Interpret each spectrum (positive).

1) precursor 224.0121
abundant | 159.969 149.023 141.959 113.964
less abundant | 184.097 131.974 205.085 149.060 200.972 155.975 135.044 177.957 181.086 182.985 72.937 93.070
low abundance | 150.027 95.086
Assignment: Likely iron adduct ion: FeC7H10N3O2+. Retention time: 2.2 min.

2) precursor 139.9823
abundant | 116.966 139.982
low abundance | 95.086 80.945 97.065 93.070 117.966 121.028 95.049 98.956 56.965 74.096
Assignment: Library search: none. No confident formula. Retention time: 2.2 min.

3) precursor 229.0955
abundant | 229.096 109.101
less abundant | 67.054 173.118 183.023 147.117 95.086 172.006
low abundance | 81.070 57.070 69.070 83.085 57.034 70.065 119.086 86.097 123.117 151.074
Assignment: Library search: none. No confident formula. Small ions: 119.086 C9H11+, 109.101 C8H13+, 95.086 C7H11+, 86.097 C5H12N+, 83.085 C6H11+, 81.070 C6H9+, 70.065 C4H8N+, 69.070 C5H9+, 67.054 C5H7+, 57.070 C4H9+, 57.034 C3H5O+. Possible markers: 86.097 (leucine or isoleucine immonium), 70.065 (proline immonium). Retention time: 2.2 min.

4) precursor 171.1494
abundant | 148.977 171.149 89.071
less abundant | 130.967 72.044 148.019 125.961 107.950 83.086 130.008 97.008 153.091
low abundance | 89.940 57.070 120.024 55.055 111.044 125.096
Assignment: Best ion formula, uncertain: C9H19N2O+. Some main peaks are unassigned, so the spectrum may be mixed. Retention time: 2.2 min.

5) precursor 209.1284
abundant | 181.134 [C10H17N2O+ loss of CO] 70.065 [C4H8N+] 209.129 [C11H17N2O2+ precursor]
less abundant | 125.071 [C6H9N2O+ loss of C5H8O] 192.012 151.039 168.065 149.023 182.081 167.070
low abundance | 191.069 84.081 [C5H10N+] 182.137 164.070 [C9H10NO2+ loss of C2H7N] 150.055 [C8H8NO2+ loss of C3H9N] 149.096 [C10H13O+ loss of CH4N2O] 185.988 149.060 [C9H9O2+ loss of C2H8N2]
Assignment: Best ion formula, uncertain: C11H17N2O2+. Likely class: Carboxylic acids and derivatives. Retention time: 2.2 min.

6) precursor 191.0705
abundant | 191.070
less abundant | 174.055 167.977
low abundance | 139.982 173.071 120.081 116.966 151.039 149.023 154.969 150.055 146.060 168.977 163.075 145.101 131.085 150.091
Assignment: Likely calcium adduct ion: CaC5H15N2O3+. Retention time: 2.3 min.

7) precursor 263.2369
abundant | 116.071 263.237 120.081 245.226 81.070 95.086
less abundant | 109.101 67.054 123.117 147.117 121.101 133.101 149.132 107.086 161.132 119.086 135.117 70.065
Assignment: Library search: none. No confident formula. Neutral losses: H2O to 245.226. Small ions: 161.132 C12H17+, 149.132 C11H17+, 147.117 C11H15+, 135.117 C10H15+, 133.101 C10H13+, 123.117 C9H15+, 119.086 C9H11+, 109.101 C8H13+, 107.086 C8H11+, 95.086 C7H11+, 81.070 C6H9+, 67.054 C5H7+. Retention time: 2.3 min.

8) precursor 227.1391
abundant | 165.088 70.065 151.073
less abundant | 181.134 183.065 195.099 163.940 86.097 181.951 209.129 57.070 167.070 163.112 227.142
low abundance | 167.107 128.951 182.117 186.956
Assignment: Ion C11H19N2O3+, likely [M+H]+ of C11H18N2O3; structure open. Some main peaks are unassigned, so the spectrum may be mixed. Retention time: 2.3 min.

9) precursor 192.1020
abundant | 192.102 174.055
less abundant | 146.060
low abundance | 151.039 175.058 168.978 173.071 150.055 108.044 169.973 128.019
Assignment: Best ion formula, uncertain: C11H14NO2+. A better scan would help confirm this. Retention time: 2.3 min.

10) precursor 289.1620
abundant | 165.088 195.099 [C7H11N6O+ loss of C3H10O3]
less abundant | 151.073
low abundance | 227.125 [C8H15N6O2+ loss of C2H6O2] 113.060 [C6H9O2+] 196.103
Assignment: Ion C10H21N6O4+, likely [M+H]+ of C10H20N6O4; structure open. Likely class: Organooxygen compounds. Retention time: 2.3 min.
Ranked candidates for C10H20N6O4 [M+H]+: COCN(CO)c1nc(N)nc(N(COC)COC)n1 50% | COCNc1nc(NCOC)nc(N(CO)COC)n1 13% | other 37%

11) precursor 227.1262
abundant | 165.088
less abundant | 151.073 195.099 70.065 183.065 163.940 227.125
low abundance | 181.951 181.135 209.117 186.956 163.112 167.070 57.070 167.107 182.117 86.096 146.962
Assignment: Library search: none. No confident formula. Neutral losses: CH4O to 195.099. Small ions: 167.070 C9H11O3+, 163.112 C11H15O+, 70.065 C4H8N+, 57.070 C4H9+. Possible markers: 70.065 (proline immonium). Retention time: 2.3 min.

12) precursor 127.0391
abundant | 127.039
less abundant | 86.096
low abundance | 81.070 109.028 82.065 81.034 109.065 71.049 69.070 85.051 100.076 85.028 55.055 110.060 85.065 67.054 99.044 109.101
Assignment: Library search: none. No confident formula. Neutral losses: H2O to 109.028, CH2O2 to 81.034. Small ions: 109.028 C6H5O2+, 99.044 C5H7O2+, 85.028 C4H5O2+, 81.034 C5H5O+, 71.049 C4H7O+, 67.054 C5H7+, 55.055 C4H7+. Retention time: 2.3 min.

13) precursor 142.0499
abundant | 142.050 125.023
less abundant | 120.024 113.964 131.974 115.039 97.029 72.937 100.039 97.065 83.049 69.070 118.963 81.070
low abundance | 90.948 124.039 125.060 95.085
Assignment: Composition C6H8NO3+; not identified further. A better scan would help confirm this. Retention time: 2.4 min.

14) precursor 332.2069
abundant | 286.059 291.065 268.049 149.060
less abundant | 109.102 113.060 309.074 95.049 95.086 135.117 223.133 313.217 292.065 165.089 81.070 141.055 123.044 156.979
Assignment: Best ion formula, uncertain: C16H30NO6+. A better scan would help confirm this. Some main peaks are unassigned, so the spectrum may be mixed. Retention time: 2.4 min.

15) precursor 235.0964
abundant | 217.085 [C13H13O3+ loss of H2O] 235.095 [C13H15O4+ precursor] 217.051
less abundant | 189.091 [C12H13O2+ loss of CH2O2] 175.075 [C11H11O2+ loss of C2H4O2] 193.049 [C10H9O4+ loss of C3H6] 189.055 [C11H9O3+ loss of C2H6O] 161.096 [C11H13O+ loss of C2H2O3] 191.070 [C11H11O3+ loss of C2H4O] 185.060 [C12H9O2+ loss of CH6O2] 193.139 207.065 [C11H11O4+ loss of C2H4]
low abundance | 174.068 202.108 102.091 218.089 195.065 [C10H11O4+ loss of C3H4] 179.107 [C11H15O2+ loss of C2O2]
Assignment: Ion C13H15O4+, likely [M+H]+ of C13H14O4; structure open. Retention time: 2.4 min.

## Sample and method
Organism or sample type: Alternaria
Instrument: Q Exactive
Preparation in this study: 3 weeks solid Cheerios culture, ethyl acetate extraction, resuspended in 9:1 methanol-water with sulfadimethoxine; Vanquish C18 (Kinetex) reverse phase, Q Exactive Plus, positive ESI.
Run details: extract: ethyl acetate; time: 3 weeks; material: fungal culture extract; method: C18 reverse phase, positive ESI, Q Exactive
Study: Chemical and Genetic Fungal Diversity
Repository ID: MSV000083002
